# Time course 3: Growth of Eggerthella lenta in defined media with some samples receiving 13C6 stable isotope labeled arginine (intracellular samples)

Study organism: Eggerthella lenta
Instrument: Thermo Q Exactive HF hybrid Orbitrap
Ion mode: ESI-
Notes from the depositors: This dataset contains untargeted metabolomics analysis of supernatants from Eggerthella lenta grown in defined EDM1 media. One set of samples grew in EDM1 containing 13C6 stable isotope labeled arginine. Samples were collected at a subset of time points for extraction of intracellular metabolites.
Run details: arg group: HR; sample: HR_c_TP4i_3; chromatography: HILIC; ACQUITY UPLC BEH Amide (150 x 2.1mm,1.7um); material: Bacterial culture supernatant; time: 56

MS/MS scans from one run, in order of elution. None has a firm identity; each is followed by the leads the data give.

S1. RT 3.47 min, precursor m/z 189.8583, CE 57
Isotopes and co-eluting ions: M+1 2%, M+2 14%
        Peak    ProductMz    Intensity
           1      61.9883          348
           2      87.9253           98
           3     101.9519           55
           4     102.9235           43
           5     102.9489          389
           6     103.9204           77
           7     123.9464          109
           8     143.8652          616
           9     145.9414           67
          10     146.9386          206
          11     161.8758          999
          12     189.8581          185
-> Reads as inorganic or metal-containing ion.

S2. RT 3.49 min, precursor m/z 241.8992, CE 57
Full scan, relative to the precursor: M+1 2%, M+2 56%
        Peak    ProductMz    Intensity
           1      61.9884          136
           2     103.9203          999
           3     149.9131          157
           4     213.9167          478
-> Reads as inorganic or metal-containing ion.

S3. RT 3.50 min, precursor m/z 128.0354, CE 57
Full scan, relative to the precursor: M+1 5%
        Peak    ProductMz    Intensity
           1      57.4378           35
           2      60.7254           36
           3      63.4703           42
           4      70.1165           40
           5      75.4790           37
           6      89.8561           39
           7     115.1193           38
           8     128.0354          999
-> The ion is C5H6NO3-. A better scan would help confirm this.

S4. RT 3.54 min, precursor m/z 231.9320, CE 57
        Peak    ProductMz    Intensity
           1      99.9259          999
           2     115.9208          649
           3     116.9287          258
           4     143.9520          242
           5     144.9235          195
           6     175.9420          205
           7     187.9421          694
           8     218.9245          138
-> Reads as inorganic or metal-containing ion.

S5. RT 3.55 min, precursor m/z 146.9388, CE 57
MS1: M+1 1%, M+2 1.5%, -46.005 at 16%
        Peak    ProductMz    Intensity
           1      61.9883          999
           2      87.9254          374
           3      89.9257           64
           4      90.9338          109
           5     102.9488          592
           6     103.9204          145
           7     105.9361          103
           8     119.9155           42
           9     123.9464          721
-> Reads as inorganic or metal-containing ion.

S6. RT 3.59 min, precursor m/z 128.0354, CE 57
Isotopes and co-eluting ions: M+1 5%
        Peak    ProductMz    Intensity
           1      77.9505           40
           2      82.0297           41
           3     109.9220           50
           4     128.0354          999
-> The ion is C5H6NO3-.

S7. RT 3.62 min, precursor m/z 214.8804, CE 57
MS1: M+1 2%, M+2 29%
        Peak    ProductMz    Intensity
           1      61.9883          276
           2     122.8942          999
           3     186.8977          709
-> Reads as inorganic or metal-containing ion.

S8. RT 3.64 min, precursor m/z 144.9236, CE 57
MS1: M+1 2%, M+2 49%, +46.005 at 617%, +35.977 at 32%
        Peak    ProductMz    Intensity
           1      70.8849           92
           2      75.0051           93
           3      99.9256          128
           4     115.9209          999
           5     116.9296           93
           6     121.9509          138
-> Reads as inorganic or metal-containing ion.

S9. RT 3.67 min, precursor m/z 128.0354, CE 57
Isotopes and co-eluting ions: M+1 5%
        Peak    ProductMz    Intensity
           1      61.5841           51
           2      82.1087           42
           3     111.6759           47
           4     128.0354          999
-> Ion formula probably C5H6NO3-. A better scan would help confirm this.

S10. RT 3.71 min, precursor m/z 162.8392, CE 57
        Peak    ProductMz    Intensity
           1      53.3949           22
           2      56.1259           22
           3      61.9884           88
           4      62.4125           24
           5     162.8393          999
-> Reads as inorganic or metal-containing ion. A better scan would help confirm this.

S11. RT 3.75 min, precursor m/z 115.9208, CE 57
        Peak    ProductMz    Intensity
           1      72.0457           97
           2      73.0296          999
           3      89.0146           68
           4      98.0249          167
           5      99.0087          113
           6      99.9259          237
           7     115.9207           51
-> No confident formula. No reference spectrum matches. The spectrum may be mixed.

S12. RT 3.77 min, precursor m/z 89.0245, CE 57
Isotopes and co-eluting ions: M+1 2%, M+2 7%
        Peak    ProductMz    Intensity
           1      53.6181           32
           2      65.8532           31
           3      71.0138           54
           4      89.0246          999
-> The ion is C3H5O3-. A better scan would help confirm this.

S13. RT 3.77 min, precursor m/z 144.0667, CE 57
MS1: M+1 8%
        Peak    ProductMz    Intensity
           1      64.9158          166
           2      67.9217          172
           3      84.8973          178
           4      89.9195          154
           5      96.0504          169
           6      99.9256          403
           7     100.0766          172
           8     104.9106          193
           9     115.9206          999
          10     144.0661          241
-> Reads as inorganic or metal-containing ion.

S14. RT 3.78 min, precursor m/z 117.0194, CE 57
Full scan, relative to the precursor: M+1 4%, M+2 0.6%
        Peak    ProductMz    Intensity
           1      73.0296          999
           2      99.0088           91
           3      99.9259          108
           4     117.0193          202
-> [M-H]- of C4H6O4, probably Succinic acid, O=C(O)CCC(=O)O.
Fragment ions: 117.0193 C4H5O4- precursor; 99.0088 C4H3O3-; 73.0296 C3H5O2-
Ranked candidates for C4H6O4 [M-H]-: Succinic acid, O=C(O)CCC(=O)O, p=74%; something else, p=26%

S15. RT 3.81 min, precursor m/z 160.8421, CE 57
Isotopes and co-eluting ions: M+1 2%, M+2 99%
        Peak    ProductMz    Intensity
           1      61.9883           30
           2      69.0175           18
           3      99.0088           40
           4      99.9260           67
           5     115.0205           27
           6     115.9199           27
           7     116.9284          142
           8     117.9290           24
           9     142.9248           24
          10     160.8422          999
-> Reads as inorganic or metal-containing ion.

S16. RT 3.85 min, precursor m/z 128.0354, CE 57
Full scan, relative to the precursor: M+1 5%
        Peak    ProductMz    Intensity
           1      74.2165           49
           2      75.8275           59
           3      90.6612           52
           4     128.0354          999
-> Ion formula probably C5H6NO3-. A better scan would help confirm this.

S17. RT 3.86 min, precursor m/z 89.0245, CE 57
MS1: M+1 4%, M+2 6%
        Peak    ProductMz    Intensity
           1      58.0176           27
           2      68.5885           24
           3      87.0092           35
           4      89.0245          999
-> The ion is C3H5O3-. A better scan would help confirm this.

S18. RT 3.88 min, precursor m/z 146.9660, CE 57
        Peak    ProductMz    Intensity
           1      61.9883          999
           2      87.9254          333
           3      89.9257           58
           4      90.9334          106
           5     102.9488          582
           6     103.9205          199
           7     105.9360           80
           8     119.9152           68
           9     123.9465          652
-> Reads as inorganic or metal-containing ion. The spectrum may be mixed.

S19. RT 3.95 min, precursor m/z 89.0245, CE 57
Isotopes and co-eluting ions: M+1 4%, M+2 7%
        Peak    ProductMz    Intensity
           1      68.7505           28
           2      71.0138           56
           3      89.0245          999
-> C3H5O3-; most likely C3H6O3 as [M-H]-. No structure assigned. Class: Organooxygen compounds. A better scan would help confirm this.
Fragment ions: 89.0245 C3H5O3- precursor; 71.0138 C3H3O2-
Ranked candidates for C3H6O3 [M-H]-: Dihydroxyacetone, O=C(CO)CO, p=32%; 1,1-dihydroxypropan-2-one, CC(=O)C(O)O, p=9%; prop-2-ene-1,1,2-triol, C=C(O)C(O)O, p=7%; Lactic acid, CC(O)C(=O)O, p=6%; something else, p=46%

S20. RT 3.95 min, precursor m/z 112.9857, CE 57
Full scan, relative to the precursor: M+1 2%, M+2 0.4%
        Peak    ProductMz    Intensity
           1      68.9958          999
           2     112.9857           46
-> [M-H]- of C2HF3O2; best candidate, uncertain: Trifluoroacetic acid, O=C(O)C(F)(F)F. Class: Carboxylic acids and derivatives. A better scan would help confirm this.
Fragment ions: 112.9857 C2F3O2- precursor; 68.9958 CF3-
Ranked candidates for C2HF3O2 [M-H]-: Trifluoroacetic acid, O=C(O)C(F)(F)F, p=55%; 2,2-difluoro-2-hydroxyacetyl fluoride, O=C(F)C(O)(F)F, p=6%; difluoromethyl carbonofluoridate, O=C(F)OC(F)F, p=3%; something else, p=36%

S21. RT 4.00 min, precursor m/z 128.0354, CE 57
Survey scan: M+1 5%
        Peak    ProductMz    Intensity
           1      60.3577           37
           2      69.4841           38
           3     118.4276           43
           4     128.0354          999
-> Ion formula probably C5H6NO3-. A better scan would help confirm this.

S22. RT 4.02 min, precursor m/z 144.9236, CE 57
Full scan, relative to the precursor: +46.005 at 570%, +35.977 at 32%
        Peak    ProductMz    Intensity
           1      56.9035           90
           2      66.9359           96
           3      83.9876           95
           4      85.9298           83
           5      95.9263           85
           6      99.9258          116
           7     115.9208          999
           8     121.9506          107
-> Reads as inorganic or metal-containing ion.
